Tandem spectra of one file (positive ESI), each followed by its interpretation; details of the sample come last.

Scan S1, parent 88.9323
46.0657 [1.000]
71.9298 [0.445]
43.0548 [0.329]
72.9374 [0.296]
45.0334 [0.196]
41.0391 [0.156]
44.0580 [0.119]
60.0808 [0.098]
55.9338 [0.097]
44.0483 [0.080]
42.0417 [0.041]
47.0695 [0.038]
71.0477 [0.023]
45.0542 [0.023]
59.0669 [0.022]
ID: Reads as iron adduct ion (FeHO2+).

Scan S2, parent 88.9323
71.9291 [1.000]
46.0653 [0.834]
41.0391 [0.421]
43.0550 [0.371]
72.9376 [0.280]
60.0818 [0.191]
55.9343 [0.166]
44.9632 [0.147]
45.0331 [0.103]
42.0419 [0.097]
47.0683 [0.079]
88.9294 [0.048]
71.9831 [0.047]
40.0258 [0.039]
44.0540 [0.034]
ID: Reads as iron adduct ion (FeHO2+).

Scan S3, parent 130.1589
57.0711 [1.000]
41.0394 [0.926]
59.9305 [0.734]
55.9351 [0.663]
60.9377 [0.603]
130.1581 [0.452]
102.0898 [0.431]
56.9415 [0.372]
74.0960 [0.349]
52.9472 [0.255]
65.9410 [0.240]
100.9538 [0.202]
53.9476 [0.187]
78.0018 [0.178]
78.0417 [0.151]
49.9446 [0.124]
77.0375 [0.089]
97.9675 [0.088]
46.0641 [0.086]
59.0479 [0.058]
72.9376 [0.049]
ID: The ion is C8H20N+. Much of the strong signal is not assigned to this ion.

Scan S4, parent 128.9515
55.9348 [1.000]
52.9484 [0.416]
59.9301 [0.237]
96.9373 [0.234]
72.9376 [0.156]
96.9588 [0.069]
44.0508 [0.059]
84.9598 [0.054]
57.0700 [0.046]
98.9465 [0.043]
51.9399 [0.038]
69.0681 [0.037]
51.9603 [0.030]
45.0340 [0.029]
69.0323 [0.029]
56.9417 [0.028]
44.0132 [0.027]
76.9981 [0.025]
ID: Likely inorganic or metal-containing ion.

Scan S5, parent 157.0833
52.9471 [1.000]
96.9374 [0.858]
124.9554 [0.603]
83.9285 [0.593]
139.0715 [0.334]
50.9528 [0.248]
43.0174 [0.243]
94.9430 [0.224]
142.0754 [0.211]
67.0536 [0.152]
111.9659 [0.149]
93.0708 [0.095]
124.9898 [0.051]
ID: Neutral losses: H2O to 139.0715. Formula: undetermined. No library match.

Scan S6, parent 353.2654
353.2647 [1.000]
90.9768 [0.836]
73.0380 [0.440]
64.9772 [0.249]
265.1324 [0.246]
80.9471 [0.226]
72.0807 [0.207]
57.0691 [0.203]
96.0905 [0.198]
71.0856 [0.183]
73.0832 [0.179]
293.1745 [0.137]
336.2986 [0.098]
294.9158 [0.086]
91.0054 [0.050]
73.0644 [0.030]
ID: By mass alone: 72.0807 C4H10N+, 71.0856 C5H11+, 57.0691 C4H9+. Formula: undetermined. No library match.

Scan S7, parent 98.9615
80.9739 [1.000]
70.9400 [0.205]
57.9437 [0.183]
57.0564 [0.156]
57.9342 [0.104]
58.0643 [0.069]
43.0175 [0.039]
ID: Likely inorganic or metal-containing ion.

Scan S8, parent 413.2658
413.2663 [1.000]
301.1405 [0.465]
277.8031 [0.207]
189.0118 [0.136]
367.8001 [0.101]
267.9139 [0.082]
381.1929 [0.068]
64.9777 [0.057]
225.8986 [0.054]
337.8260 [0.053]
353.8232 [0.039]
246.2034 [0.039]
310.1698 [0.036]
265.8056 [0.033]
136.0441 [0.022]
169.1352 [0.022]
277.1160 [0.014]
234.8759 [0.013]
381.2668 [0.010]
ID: [M+Na]+ of C24H38O4; a weak lead is Diisooctyl phthalate, CC(C)CCCCCOC(=O)c1ccccc1C(=O)OCCCCCC(C)C or something close to it.

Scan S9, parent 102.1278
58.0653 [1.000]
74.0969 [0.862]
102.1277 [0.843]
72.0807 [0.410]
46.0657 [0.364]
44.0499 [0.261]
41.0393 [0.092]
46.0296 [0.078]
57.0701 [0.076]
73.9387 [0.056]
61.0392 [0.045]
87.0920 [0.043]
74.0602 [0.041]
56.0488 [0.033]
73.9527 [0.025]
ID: [M+H]+ of C6H15N, probably Triethylamine, CCN(CC)CC. Likely class: Organonitrogen compounds.
Ranked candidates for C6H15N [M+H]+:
Triethylamine, CCN(CC)CC, p=80%
none of these, p=20%
Assigned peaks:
41.0393 C3H5+ loss of C3H11N
44.0499 C2H6N+ loss of C4H10
46.0657 C2H8N+ loss of C4H8
57.0701 C4H9+ loss of C2H7N
58.0653 C3H8N+ loss of C3H8
72.0807 C4H10N+ loss of C2H6
74.0969 C4H12N+ loss of C2H4
102.1277 C6H16N+ precursor

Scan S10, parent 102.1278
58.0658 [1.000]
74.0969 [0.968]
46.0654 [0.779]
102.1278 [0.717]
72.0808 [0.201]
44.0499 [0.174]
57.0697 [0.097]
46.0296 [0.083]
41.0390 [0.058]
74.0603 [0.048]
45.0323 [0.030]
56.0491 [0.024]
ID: [M+H]+ of C6H15N, probably Triethylamine, CCN(CC)CC. Likely class: Organonitrogen compounds.
Ranked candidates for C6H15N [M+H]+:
Triethylamine, CCN(CC)CC, p=80%
none of these, p=20%
Assigned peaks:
41.0390 C3H5+ loss of C3H11N
44.0499 C2H6N+ loss of C4H10
46.0654 C2H8N+ loss of C4H8
57.0697 C4H9+ loss of C2H7N
58.0658 C3H8N+ loss of C3H8
72.0808 C4H10N+ loss of C2H6
74.0969 C4H12N+ loss of C2H4
102.1278 C6H16N+ precursor

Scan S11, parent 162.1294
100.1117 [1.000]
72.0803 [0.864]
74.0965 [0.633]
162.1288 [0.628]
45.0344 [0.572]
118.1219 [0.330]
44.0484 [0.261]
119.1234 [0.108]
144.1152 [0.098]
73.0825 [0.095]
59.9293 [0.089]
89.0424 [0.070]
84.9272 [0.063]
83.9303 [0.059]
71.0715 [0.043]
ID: By mass alone: 100.1117 C6H14N+, 74.0965 C4H12N+, 72.0803 C4H10N+, 44.0484 C2H6N+. Formula: undetermined. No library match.

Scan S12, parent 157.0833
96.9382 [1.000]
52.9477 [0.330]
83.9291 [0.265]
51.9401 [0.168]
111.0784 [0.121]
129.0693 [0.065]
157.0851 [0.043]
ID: Likely inorganic or metal-containing ion.

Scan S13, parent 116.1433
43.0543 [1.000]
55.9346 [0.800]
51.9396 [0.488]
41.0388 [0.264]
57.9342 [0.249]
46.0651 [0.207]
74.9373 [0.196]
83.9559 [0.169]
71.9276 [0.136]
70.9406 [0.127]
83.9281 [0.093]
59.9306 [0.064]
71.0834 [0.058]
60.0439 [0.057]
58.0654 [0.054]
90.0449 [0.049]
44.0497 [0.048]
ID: Likely formula C7H17N ([M+H]+, ion C7H18N+). Much of the strong signal is not assigned to this ion.

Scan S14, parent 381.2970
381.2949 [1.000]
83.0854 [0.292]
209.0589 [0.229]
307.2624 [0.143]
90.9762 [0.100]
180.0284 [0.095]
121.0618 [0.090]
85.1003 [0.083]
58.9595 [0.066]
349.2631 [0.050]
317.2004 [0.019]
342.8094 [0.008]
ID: By mass alone: 85.1003 C6H13+, 83.0854 C6H11+. Ranked ion formulas (unconfirmed): C21H42NaO4+ (60% of fragment height). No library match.

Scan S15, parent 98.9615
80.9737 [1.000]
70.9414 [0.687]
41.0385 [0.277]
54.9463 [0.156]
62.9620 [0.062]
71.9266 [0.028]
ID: Likely inorganic or metal-containing ion.

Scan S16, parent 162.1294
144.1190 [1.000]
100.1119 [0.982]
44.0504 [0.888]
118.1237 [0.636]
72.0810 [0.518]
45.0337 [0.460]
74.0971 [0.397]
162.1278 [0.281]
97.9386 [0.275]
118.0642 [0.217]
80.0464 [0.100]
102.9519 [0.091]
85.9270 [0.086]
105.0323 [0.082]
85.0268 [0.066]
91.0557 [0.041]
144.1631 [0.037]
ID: Neutral losses: H2O to 144.1190. By mass alone: 100.1119 C6H14N+, 72.0810 C4H10N+, 44.0504 C2H6N+. Formula: undetermined. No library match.

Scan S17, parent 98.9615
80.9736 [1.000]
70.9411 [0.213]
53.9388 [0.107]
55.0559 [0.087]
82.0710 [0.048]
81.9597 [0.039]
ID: Likely inorganic or metal-containing ion.

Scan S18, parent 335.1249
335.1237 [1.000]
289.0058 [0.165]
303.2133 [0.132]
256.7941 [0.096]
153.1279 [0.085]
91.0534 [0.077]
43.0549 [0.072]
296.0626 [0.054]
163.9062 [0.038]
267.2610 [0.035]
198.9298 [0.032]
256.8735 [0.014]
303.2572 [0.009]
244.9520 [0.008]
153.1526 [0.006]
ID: By mass alone: 153.1279 C10H17O+, 91.0534 C7H7+, 43.0549 C3H7+. Commonly read as 91.0534 (benzyl or tropylium), though other structures fit. Formula: undetermined. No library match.

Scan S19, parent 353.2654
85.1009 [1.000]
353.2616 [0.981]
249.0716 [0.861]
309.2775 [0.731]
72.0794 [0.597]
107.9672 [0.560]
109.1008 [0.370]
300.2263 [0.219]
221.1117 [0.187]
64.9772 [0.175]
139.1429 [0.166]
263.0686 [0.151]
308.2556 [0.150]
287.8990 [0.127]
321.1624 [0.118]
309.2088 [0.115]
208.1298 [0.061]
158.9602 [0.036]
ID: By mass alone: 109.1008 C8H13+, 85.1009 C6H13+. Formula: undetermined. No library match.

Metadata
Source: Homo sapiens
Mass spectrometer: 6545 Q-TOF LC/MS
Study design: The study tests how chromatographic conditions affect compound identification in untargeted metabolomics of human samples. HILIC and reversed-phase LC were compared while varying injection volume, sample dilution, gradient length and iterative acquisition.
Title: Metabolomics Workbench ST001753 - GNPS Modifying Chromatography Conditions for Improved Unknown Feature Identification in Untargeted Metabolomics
Tags: GNPS
Repository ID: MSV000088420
